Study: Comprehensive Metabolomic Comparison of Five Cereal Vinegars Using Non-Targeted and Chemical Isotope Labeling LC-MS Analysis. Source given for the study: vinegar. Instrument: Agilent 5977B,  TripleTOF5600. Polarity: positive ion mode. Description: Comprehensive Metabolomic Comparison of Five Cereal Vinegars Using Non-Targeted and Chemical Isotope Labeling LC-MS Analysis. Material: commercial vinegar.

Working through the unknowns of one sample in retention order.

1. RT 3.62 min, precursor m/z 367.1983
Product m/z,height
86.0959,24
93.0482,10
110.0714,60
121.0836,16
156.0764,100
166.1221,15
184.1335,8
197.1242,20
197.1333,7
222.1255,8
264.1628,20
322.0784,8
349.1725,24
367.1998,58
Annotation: By mass alone: 156.0764 C6H10N3O2+, 86.0959 C5H12N+.

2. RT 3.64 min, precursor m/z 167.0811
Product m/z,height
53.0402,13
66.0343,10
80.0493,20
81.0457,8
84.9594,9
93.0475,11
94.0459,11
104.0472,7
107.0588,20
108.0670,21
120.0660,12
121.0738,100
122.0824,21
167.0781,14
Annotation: Tentative composition C8H11N2O2+. The call may need more than this one scan.

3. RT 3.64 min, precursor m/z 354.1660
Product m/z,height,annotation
74.0609,30,C3H8NO+
95.0559,30,
120.0529,34,
120.0793,87,
161.0939,81,C9H11N3+•
162.0643,57,
166.0833,100,C4H12N3O4+
189.0788,57,C11H11NO2+•
207.1152,40,
214.0937,30,C9H14N2O4+•
253.1140,88,
256.0984,94,C15H14NO3+ loss of CH10N2O3
282.1047,35,
308.1255,42,C14H18N3O5+ loss of C2H6O
Annotation: Tentative composition C16H24N3O6+. Confidence 0.57.
Ranked candidates for C16H23N3O6 [M+H]+: Thr-Ser-Phe, CC(O)C(N)C(=O)NC(CO)C(=O)NC(Cc1ccccc1)C(=O)O, p=11%; Ser-Thr-Phe, CC(O)C(NC(=O)C(N)CO)C(=O)NC(Cc1ccccc1)C(=O)O, p=6%; NC(CCO)C(=O)NC(CO)C(=O)NC(Cc1ccccc1)C(=O)O (in silico), p=5%; not listed, p=78%

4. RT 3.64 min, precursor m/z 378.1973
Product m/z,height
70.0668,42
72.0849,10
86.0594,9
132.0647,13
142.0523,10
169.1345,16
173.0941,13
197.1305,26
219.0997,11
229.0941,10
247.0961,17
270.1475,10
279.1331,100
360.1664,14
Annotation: By mass alone: 169.1345 C9H17N2O+, 132.0647 C5H10NO3+, 86.0594 C4H8NO+.

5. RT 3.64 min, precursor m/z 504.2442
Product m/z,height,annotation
70.0670,9,
116.0685,7,
136.0752,13,C8H10NO+
198.1210,9,
220.1051,6,C6H14N5O4+
226.1139,36,C5H16N5O5+
227.1017,16,
233.1243,11,C8H17N4O4+
261.1194,12,C9H17N4O5+
324.1478,10,
341.1802,12,C15H25N4O5+
389.1776,22,
486.2691,8,
504.2459,100,C24H34N5O7+ (precursor)
Annotation: Tentative composition C24H34N5O7+. Confidence 0.59.

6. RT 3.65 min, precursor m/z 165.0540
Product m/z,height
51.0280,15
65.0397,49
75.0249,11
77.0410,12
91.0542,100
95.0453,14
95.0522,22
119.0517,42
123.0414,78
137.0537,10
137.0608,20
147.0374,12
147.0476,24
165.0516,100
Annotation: Mass differences fit C2H2O3 to 91.0542. By mass alone: 137.0608 C8H9O2+, 91.0542 C7H7+, 65.0397 C5H5+.

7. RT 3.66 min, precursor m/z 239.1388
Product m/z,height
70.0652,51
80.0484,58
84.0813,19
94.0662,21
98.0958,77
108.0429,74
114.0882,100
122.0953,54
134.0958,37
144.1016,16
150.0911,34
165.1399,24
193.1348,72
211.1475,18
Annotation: Mass differences fit CH2O2 to 193.1348, C2H2O3 to 165.1399. By mass alone: 165.1399 C10H17N2+, 98.0958 C6H12N+, 94.0662 C6H8N+, 84.0813 C5H10N+, 70.0652 C4H8N+.

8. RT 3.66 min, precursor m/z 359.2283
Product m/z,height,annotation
72.0802,76,C4H10N+
86.0977,97,C5H12N+
143.1179,82,C7H15N2O+
151.0373,38,C6H5N3O2+•
171.1117,38,
179.0643,26,
189.1196,100,
197.0843,27,C13H11NO+•
197.1286,29,C10H17N2O2+
267.0569,19,
284.1852,30,C15H26NO4+ loss of CH5N3O
285.0762,19,
295.1116,16,
313.1887,29,C14H25N4O4+ loss of C2H6O
Annotation: Tentative composition C16H31N4O5+. The call may need more than this one scan. Confidence 0.68.
Ranked candidates for C16H30N4O5 [M+H]+: Gln-Val-Leu, CC(C)CC(NC(=O)C(NC(=O)C(N)CCC(N)=O)C(C)C)C(=O)O, p=10%; not listed, p=90%

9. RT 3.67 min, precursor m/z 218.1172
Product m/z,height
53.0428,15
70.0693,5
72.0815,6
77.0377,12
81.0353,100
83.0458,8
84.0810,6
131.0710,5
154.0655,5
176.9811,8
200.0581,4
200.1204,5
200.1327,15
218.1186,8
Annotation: By mass alone: 84.0810 C5H10N+, 72.0815 C4H10N+.

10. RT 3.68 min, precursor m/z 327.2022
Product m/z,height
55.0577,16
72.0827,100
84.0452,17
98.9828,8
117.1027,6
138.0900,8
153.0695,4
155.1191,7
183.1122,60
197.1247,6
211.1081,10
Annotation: By mass alone: 155.1191 C8H15N2O+, 117.1027 C5H13N2O+, 84.0452 C4H6NO+.

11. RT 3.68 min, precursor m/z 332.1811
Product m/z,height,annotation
56.0529,35,
86.0991,44,
102.0557,100,C4H8NO2+
132.1008,17,
144.1016,27,C7H14NO2+
157.1368,13,
173.0914,82,C7H13N2O3+
201.0858,37,
203.1400,34,C9H19N2O3+
209.0795,17,
246.1050,13,
288.1599,15,
314.1177,20,
314.1610,14,
Annotation: Likely formula C14H25N3O6 ([M+H]+, ion C14H26N3O6+). Confidence 0.77.
Ranked candidates for C14H25N3O6 [M+H]+: Glu-Ala-Leu, CC(C)CC(NC(=O)C(C)NC(=O)C(N)CCC(=O)O)C(=O)O, p=19%; Glu-Ala-Ile, CCC(C)C(NC(=O)C(C)NC(=O)C(N)CCC(=O)O)C(=O)O, p=7%; Ala-Glu-Ile, CCC(C)C(NC(=O)C(CCC(=O)O)NC(=O)C(C)N)C(=O)O, p=6%; Ile-Glu-Ala, CCC(C)C(N)C(=O)NC(CCC(=O)O)C(=O)NC(C)C(=O)O, p=5%; not listed, p=63%

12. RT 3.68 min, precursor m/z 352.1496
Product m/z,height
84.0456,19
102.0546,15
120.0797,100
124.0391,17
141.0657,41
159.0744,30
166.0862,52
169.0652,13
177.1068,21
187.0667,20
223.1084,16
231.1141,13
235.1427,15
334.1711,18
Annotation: The ion is C16H22N3O6+.

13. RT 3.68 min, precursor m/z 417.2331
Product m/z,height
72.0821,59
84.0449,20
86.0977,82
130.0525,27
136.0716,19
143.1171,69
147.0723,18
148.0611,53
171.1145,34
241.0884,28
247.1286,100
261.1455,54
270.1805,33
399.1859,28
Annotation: By mass alone: 86.0977 C5H12N+, 84.0449 C4H6NO+.

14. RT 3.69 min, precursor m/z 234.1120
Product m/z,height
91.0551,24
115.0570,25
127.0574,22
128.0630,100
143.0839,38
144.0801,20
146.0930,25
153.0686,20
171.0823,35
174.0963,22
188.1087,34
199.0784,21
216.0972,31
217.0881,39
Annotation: By mass alone: 91.0551 C7H7+.

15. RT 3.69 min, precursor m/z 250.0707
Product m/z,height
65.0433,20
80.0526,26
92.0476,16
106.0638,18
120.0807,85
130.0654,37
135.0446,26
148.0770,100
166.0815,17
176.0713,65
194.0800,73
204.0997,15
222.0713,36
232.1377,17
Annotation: Mass differences fit C2H2O3 to 176.0713. By mass alone: 130.0654 C9H8N+, 120.0807 C8H10N+.

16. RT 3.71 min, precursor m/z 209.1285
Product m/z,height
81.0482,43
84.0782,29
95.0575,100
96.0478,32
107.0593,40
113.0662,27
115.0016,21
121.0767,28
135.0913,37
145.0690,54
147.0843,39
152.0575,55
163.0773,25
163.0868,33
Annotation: Mass differences fit C2H6O to 163.0868. By mass alone: 135.0913 C8H11N2+.

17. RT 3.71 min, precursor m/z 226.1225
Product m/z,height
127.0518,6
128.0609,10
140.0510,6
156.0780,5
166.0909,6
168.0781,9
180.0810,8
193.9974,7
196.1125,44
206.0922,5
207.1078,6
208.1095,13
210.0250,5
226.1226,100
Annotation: Likely formula C15H15NO ([M+H]+, ion C15H16NO+).

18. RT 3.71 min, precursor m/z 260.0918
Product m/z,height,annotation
65.0393,9,C5H5+
68.0509,9,
77.0401,27,
91.0549,91,C7H7+
95.0483,26,C6H7O+
96.0451,100,C5H6NO+
103.0550,14,C8H7+
119.0492,54,C8H7O+
123.0429,18,
147.0445,28,C9H7O2+
165.0529,12,
188.0721,23,C11H10NO2+ loss of C3H4O2
245.0670,12,C13H11NO4+•
260.0909,57,C14H14NO4+ (precursor)
Annotation: Tentative composition C14H14NO4+. Confidence 0.83.

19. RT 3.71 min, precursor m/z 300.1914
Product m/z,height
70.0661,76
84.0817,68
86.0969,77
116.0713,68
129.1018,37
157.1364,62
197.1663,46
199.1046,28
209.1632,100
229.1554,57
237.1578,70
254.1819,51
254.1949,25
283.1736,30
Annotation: By mass alone: 116.0713 C5H10NO2+, 86.0969 C5H12N+, 84.0817 C5H10N+, 70.0661 C4H8N+.

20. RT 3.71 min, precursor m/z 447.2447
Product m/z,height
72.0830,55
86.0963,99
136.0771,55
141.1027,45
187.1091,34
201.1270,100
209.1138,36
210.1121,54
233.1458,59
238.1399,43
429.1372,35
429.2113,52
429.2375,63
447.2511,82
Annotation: Mass differences fit H2O to 429.2375. By mass alone: 86.0963 C5H12N+.

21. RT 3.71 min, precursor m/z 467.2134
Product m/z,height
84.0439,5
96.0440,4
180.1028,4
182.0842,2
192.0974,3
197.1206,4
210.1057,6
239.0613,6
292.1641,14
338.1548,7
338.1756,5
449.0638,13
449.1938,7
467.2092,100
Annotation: By mass alone: 84.0439 C4H6NO+.

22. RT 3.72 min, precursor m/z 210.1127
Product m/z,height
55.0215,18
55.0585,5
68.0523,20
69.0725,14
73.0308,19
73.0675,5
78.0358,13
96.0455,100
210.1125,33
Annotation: By mass alone: 96.0455 C5H6NO+. Formula candidates: C11H16NO3+ (28% of fragment height).

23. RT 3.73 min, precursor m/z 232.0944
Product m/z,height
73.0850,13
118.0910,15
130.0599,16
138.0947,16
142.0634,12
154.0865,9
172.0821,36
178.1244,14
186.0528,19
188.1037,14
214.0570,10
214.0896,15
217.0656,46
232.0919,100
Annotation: Mass differences fit C2H6O to 186.0528.

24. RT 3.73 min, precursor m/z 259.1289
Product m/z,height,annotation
60.0476,25,
95.0122,18,C5H3O2+
98.0935,17,
98.1003,35,
99.0543,65,C4H7N2O+
100.0770,25,C5H10NO+
112.9932,21,
128.1059,19,
129.0676,78,
144.1012,100,C7H14NO2+
157.0618,91,C6H9N2O3+
193.0904,21,
213.1236,43,C10H17N2O3+ loss of CH2O2
231.1385,46,
Annotation: Tentative composition C11H19N2O5+. The call may need more than this one scan. Confidence 0.62.

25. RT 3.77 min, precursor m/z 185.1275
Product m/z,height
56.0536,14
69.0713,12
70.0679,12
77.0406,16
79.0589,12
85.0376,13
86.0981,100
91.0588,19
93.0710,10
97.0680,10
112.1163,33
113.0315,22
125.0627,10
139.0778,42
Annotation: Tentative composition C9H17N2O2+. The call may need more than this one scan. Some main peaks are unassigned, so the spectrum may be mixed.

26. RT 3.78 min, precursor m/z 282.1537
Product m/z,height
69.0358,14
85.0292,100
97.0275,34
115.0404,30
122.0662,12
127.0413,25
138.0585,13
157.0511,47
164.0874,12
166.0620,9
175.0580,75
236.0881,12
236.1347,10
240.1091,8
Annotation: By mass alone: 85.0292 C4H5O2+.

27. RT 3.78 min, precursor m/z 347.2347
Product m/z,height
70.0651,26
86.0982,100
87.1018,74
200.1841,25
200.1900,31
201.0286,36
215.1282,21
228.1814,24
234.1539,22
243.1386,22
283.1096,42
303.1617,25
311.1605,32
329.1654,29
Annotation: By mass alone: 70.0651 C4H8N+.

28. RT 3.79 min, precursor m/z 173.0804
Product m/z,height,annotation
55.0198,55,
55.0571,38,
72.9338,4,
73.0293,100,C3H5O2+
73.0651,63,C4H9O+
101.0233,98,C4H5O3+ loss of C4H8O
Annotation: Tentative composition C8H13O4+. Confidence 0.69.
Ranked candidates for C8H12O4 [M+H]+: 2,3-dimethyl-1,4-dioxocane-5,8-dione, CC1OC(=O)CCC(=O)OC1C, p=11%; 3-methyl-1,5-dioxonane-6,9-dione, CC1COC(=O)CCC(=O)OC1, p=7%; 1,6-dioxecane-2,5-dione, O=C1CCC(=O)OCCCCO1, p=4%; not listed, p=78%

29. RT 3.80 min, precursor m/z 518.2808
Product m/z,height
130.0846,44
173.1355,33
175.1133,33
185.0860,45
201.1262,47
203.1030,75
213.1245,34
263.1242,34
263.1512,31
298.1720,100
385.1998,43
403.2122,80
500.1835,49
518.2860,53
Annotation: No confident match or formula.
